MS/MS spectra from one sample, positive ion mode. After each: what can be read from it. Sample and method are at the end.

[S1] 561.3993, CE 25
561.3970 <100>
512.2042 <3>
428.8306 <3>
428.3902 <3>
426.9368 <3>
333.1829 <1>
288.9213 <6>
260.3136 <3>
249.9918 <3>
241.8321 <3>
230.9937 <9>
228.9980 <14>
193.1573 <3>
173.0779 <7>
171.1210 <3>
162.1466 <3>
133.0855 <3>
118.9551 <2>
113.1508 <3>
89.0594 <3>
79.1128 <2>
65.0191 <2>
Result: The ion is C28H58NaO9+. Another ion of the same compound would help confirm this.

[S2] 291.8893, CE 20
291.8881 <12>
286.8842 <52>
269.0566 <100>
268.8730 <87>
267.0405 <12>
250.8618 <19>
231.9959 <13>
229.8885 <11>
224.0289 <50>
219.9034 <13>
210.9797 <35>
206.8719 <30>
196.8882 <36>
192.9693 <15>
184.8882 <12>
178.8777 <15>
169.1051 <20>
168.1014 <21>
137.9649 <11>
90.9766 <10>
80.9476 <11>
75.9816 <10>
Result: Reads as inorganic or metal-containing ion.

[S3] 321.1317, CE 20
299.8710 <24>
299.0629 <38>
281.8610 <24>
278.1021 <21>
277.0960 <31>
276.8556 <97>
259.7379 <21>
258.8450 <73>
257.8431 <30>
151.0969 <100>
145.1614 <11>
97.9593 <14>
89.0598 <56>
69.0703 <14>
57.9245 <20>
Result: Small ions: 151.0969 C6H15O4+, 89.0598 C4H9O2+, 69.0703 C5H9+. Possible markers: 89.0598 (polyethylene glycol unit). Formula: undetermined. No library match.

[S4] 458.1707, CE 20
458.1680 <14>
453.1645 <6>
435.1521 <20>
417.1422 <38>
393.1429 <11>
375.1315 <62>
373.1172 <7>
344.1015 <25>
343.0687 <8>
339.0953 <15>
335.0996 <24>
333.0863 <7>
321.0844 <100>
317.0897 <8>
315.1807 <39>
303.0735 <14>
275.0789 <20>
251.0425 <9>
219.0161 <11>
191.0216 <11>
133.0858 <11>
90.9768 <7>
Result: Small ions: 133.0858 C6H13O3+. Formula: undetermined. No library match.

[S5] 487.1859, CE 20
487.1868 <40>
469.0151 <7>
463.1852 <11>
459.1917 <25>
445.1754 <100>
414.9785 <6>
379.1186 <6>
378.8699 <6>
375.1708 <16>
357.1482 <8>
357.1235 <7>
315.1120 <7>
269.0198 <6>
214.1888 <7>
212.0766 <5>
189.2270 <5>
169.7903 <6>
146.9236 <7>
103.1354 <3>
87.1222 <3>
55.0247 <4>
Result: Losses from the precursor: CO to 459.1917, C2H2O to 445.1754. Formula: undetermined. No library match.

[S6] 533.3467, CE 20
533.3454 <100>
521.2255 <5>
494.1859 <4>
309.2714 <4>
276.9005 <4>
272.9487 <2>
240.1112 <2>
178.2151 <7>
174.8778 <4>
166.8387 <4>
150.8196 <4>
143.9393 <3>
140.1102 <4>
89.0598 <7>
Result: Tentative composition C26H54KO8+. Another ion of the same compound would help confirm this.

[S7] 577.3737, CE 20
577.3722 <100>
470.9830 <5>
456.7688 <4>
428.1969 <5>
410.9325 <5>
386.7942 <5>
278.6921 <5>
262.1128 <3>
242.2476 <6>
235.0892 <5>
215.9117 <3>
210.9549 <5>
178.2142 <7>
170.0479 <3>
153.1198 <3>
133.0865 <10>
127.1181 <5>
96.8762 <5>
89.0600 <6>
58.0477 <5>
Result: Tentative composition C33H53O8+.

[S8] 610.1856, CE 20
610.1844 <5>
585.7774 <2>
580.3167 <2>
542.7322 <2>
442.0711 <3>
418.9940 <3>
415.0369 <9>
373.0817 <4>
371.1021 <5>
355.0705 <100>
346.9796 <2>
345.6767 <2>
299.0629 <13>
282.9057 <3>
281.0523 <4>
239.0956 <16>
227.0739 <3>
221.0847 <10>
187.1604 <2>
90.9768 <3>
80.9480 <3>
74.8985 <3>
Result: Reads as siloxane background ion.

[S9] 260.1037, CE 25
260.1032 <100> <precursor>
242.1403 <6>
242.0917 <5>
237.9090 <6>
237.0794 <8>
216.1137 <99> <C12H14N3O+ (loss of CO2)>
214.0975 <7> <C12H12N3O+ (loss of CH2O2)>
208.9547 <5>
195.9590 <6>
190.9540 <7>
188.1186 <65> <C11H14N3+ (loss of C2O3)>
155.8557 <4>
121.0762 <15> <C7H9N2+ (loss of C6H5NO3)>
120.9220 <5>
109.0764 <26> <C6H9N2+ (loss of C7H5NO3)>
96.0684 <14>
56.9665 <3>
Result: C13H14N3O3+; most likely C13H13N3O3 as [M+H]+. No structure assigned.

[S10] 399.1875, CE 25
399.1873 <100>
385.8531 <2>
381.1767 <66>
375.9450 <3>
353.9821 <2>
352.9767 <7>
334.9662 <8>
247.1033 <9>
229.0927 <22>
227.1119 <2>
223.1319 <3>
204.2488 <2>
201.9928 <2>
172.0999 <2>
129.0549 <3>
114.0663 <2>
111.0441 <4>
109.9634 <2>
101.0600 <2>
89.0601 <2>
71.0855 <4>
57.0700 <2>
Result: Losses from the precursor: H2O to 381.1767. Small ions: 111.0441 C6H7O2+, 71.0855 C5H11+. Formula: undetermined. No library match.

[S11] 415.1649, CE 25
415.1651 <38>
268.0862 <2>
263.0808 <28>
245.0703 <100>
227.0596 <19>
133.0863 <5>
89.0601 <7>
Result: Candidate ion formulas, none certain: C16H33O8P2+ (100% of fragment height); C17H27N4O6S+ (95% of fragment height); C21H29NaO5P+ (100% of fragment height). If right, neutral C16H32O8P2, [M+H]+. If C16H33O8P2+: fragment formulas: 263.0808 C7H21O6P2+, 245.0703 C7H19O5P2+, 227.0596 C7H17O4P2+, 133.0863 C6H13O3+, 89.0601 C4H9O2+. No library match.

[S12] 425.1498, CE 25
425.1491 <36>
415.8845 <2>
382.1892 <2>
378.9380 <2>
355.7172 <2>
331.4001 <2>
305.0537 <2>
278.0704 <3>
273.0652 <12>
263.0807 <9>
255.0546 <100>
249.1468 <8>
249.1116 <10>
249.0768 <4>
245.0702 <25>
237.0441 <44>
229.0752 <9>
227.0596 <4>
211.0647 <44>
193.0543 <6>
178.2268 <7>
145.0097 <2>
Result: Formula: undetermined. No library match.

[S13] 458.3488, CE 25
458.3497 <20> <precursor>
441.3217 <87> <C25H45O6+ (loss of NH3)>
436.2545 <7>
412.7338 <10>
411.7318 <7>
329.2227 <7>
315.1808 <100> <C16H27O6+ (loss of C9H21N)>
291.2324 <24>
247.2058 <11> <C17H27O+>
227.1284 <8> <C12H19O4+>
209.1178 <9> <C12H17O3+>
184.8890 <8>
165.0914 <25> <C10H13O2+>
133.0864 <44>
121.0649 <30> <C8H9O+>
93.8911 <7>
90.9769 <14>
89.0601 <41>
85.1014 <8> <C6H13+>
80.9480 <19>
71.0856 <16> <C5H11+>
57.0700 <8> <C4H9+>
Result: Tentatively CCCCCCC(C)(C)c1ccc(OCCOCCOCCOCCOCCO)cc1 or a related isomer (C25H44O6, [M+NH4]+). Likely class: Benzene and substituted derivatives.
Possible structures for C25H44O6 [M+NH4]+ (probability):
  CCCCCCC(C)(C)c1ccc(OCCOCCOCCOCCOCCO)cc1, p=0.40
  CCCCCCCCCc1ccc(OCCOCCOCCOCCOCCO)cc1, p=0.12
  CCC(C)CCC(CC)c1ccc(OCCOCCOCCOCCOCCO)cc1, p=0.03
  none of these, p=0.45

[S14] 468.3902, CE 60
462.7450 <3>
461.8253 <4>
395.0094 <4>
338.3145 <5>
293.9248 <4>
231.1712 <4>
150.0880 <4>
130.0862 <8>
129.8919 <4>
89.0599 <100>
82.9452 <4>
80.9479 <7>
71.0855 <6> <C5H11+>
68.0309 <3>
64.9640 <2>
57.0699 <8> <C4H9+>
52.0563 <2>
Result: Tentative composition C24H54NO7+. This scan alone may not settle the call.
Possible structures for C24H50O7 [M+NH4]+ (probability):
  Hexaethylene glycol monododecyl ether, CCCCCCCCCCCCOCCOCCOCCOCCOCCOCCO, p=0.16
  none of these, p=0.84

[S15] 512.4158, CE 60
457.4388 <4>
430.6565 <4>
338.2656 <4>
333.1529 <4>
228.9982 <9>
204.1392 <4> <C13H18NO+>
151.0442 <5>
137.9357 <3>
133.0859 <8> <C6H13O3+>
90.9768 <7>
89.0599 <100> <C4H9O2+>
80.9478 <5>
57.0699 <6> <C4H9+>
Result: Tentatively Dodecylheptaglycol, CCCCCCCCCCCCOCCOCCOCCOCCOCCOCCOCCO or a related isomer (C26H54O8, [M+NH4]+). Likely class: Organooxygen compounds.
Possible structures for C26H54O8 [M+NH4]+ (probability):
  Dodecylheptaglycol, CCCCCCCCCCCCOCCOCCOCCOCCOCCOCCOCCO, p=0.68
  none of these, p=0.32

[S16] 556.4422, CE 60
546.0597 <5>
512.4736 <4>
487.0583 <4>
421.3524 <4>
384.3682 <3>
337.1725 <4>
297.0410 <4>
284.1591 <4>
234.9608 <4>
224.8284 <5>
184.8887 <11>
178.0344 <4> <C5H8NO6+>
133.0858 <9> <C6H13O3+>
130.0864 <5>
128.9960 <5>
116.1433 <4>
90.9767 <7>
89.8981 <4>
89.0599 <100> <C4H9O2+>
87.0439 <7> <C4H7O2+>
85.0329 <3>
80.9478 <14>
Result: C28H62NO9+; most likely C28H58O9 as [M+NH4]+. No structure assigned. Likely class: Organooxygen compounds.
Possible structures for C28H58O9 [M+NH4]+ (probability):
  Octaethylene glycol monododecyl ether, CCCCCCCCCCCCOCCOCCOCCOCCOCCOCCOCCOCCO, p=0.50
  CCCCCCOCCOCCOCCOCCOCCOCCOCCOCCOCCCCCC, p=0.04
  CCCCCCCOCCOCCOCCOCCOCCOCCOCCOCCOCCCCC, p=0.03
  none of these, p=0.43

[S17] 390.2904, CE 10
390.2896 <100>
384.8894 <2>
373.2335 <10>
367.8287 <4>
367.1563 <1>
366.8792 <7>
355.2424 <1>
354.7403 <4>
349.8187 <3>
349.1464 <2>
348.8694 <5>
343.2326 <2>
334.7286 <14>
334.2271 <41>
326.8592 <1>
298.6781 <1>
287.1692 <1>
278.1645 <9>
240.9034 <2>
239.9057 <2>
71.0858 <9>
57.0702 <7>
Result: Losses from the precursor: C4H8 to 334.2271. Small ions: 71.0858 C5H11+, 57.0702 C4H9+. Formula: undetermined. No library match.

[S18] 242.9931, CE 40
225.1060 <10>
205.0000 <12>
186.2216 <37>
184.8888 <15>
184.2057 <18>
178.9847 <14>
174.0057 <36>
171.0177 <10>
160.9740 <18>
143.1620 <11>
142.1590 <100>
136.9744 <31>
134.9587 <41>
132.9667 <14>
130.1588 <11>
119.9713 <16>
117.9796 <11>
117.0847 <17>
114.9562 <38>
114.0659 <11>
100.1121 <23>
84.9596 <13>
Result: Formula: undetermined. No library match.

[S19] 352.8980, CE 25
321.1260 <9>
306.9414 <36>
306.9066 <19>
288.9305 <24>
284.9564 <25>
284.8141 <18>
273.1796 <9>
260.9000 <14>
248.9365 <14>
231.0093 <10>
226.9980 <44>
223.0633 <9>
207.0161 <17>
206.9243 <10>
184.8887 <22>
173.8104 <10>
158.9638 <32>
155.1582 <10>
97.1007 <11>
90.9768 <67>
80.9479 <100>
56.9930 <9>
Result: Reads as inorganic or metal-containing ion.

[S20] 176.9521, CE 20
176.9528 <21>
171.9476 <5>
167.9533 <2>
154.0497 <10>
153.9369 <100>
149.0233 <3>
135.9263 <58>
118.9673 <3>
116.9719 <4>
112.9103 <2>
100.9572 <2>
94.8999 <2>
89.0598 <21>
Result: Reads as inorganic or metal-containing ion.

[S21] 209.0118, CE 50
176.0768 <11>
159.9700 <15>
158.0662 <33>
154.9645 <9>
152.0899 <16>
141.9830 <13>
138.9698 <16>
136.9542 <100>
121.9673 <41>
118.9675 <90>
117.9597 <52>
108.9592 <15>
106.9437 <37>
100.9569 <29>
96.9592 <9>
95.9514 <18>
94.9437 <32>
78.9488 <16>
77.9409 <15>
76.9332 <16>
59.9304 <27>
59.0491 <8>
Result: Reads as inorganic or metal-containing ion.

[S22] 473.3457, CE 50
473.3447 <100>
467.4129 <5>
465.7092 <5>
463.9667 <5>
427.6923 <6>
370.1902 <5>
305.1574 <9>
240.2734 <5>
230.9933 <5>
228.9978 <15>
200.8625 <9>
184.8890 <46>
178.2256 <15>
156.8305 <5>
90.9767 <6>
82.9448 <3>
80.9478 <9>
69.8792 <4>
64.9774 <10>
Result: The ion is C24H50NaO7+. Another ion of the same compound would help confirm this.

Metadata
Study organism: Homo sapiens
Dataset: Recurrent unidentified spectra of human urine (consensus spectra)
